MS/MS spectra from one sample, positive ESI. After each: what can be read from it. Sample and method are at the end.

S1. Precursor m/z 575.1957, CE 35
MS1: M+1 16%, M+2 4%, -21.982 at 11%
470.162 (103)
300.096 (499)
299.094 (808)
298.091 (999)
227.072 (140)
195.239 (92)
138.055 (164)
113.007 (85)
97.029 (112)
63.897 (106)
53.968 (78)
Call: Low-mass fragments fit 138.055 C7H8NO2+, 97.029 C5H5O2+. RT = 4.4 min

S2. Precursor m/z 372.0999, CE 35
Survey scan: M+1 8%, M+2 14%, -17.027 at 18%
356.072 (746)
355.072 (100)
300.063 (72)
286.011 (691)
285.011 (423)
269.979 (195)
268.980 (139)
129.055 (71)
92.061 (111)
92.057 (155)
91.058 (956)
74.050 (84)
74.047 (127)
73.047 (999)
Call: Low-mass fragments fit 129.055 C6H9O3+. RT = 4.4 min

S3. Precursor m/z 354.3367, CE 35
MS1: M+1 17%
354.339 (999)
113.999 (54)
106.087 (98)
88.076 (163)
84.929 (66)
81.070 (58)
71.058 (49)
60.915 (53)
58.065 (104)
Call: Tentative composition C22H44NO2+. RT = 10.1 min.
Annotated peaks: 58.065 = C3H8N+ | 81.070 = C6H9+ | 88.076 = C4H10NO+ | 106.087 = C4H12NO2+ | 354.339 = C22H44NO2+ precursor
Ranked candidates: 10% N,N-bis(2-hydroxyethyl)octadecanamide, CCCCCCCCCCCCCCCCCC(=O)N(CCO)CCO as [M+H-H2O]+ | 7% 1-(dimethylamino)icosane-2,3-dione, CCCCCCCCCCCCCCCCCC(=O)C(=O)CN(C)C as [M+H]+ | 83% something else

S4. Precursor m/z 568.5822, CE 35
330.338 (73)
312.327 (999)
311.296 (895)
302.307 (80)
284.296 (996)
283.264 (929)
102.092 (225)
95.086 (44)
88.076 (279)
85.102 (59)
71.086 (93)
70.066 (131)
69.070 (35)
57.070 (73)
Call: Low-mass fragments fit 102.092 C5H12NO+, 88.076 C4H10NO+, 85.102 C6H13+, 71.086 C5H11+, 70.066 C4H8N+, 57.070 C4H9+. RT = 11.7 min

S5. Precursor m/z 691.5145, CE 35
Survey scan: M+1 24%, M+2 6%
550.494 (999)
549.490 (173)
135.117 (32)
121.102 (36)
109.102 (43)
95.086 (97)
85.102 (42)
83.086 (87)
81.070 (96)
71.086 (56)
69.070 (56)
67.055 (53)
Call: Low-mass fragments fit 95.086 C7H11+, 83.086 C6H11+, 81.070 C6H9+, 71.086 C5H11+, 69.070 C5H9+, 67.055 C5H7+. RT = 11.7 min

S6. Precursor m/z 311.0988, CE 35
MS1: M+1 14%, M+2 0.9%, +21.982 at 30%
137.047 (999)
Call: Likely formula C12H14N4O6 ([M+H]+, ion C12H15N4O6+). RT = 5.2 min.
Annotated peaks: 137.047 = C5H5N4O+
Ranked candidates for C12H14N4O6 [M+H]+: 28% CC(=O)OCC1OC(n2cnc3c(=O)[nH]cnc32)C(O)C1O | 72% something else

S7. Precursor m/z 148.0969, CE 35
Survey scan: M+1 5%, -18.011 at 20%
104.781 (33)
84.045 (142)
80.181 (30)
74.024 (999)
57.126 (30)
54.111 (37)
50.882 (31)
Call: Composition C6H14NO3+; not identified further. RT = 1.2 min.
Annotated peaks: 74.024 = C2H4NO2+ | 84.045 = C4H6NO+

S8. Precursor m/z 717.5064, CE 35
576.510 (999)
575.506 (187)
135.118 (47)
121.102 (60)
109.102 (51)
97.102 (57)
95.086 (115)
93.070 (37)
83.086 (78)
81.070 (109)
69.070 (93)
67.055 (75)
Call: Tentative composition C39H74O9P+. RT = 11.7 min

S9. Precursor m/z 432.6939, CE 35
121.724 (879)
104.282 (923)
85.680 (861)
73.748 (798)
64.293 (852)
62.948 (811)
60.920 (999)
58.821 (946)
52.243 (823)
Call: Reads as inorganic or metal-containing ion. This scan alone may not settle the call. RT = 0.7 min

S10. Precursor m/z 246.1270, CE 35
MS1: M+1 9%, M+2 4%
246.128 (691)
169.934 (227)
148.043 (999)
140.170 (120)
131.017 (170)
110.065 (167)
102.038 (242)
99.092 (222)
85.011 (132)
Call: Formula candidates: C10H20N3O2S+ (score 0.83, explains 69%). The first would be C10H19N3O2S as [M+H]+. If C10H20N3O2S+: assigned ions: 148.043 C5H10NO2S+, 131.017 C5H7O2S+, 102.038 C4H8NS+, 99.092 C5H11N2+, 85.011 C4H5S+. RT = 5.3 min

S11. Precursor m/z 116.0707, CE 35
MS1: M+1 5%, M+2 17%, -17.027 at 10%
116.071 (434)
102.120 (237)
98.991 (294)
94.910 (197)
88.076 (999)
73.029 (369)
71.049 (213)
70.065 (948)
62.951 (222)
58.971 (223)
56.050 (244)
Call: Likely formula C5H9NO2 ([M+H]+, ion C5H10NO2+). RT = 8.4 min.
Annotated peaks: 56.050 = C3H6N+ | 70.065 = C4H8N+ | 71.049 = C4H7O+ | 73.029 = C3H5O2+ | 88.076 = C4H10NO+ | 116.071 = C5H10NO2+ precursor

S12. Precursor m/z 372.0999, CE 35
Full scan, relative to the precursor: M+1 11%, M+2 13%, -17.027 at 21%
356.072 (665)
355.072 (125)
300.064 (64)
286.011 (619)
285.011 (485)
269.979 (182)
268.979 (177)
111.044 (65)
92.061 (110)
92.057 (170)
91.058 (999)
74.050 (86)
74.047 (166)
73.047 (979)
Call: Low-mass fragments fit 111.044 C6H7O2+. RT = 13.5 min

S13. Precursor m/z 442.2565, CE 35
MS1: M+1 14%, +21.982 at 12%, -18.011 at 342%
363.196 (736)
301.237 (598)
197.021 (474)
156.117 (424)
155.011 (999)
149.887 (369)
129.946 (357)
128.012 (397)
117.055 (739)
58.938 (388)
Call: Tentative composition C19H41NO8P+. RT = 10.1 min.
Annotated peaks: 117.055 = C5H9O3+ | 155.011 = C3H8O5P+ | 197.021 = C5H10O6P+ | 363.196 = C17H32O6P+

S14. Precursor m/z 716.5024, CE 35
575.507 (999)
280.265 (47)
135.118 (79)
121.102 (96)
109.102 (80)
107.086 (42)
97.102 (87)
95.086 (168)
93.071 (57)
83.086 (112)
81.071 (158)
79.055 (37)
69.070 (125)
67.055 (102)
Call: Low-mass fragments fit 135.118 C10H15+, 121.102 C9H13+, 109.102 C8H13+, 97.102 C7H13+, 95.086 C7H11+, 93.071 C7H9+, 83.086 C6H11+, 81.071 C6H9+, 69.070 C5H9+, 67.055 C5H7+. Formula candidates: C42H71NO6P+ (score 0.48, explains 100%). RT = 11.7 min

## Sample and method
Organism: Vibrio cholerae
Instrument: Thermo Fusion Orbitrap
Method: rp pos
Material: bacterial cells
Strain: N16961 background
Title: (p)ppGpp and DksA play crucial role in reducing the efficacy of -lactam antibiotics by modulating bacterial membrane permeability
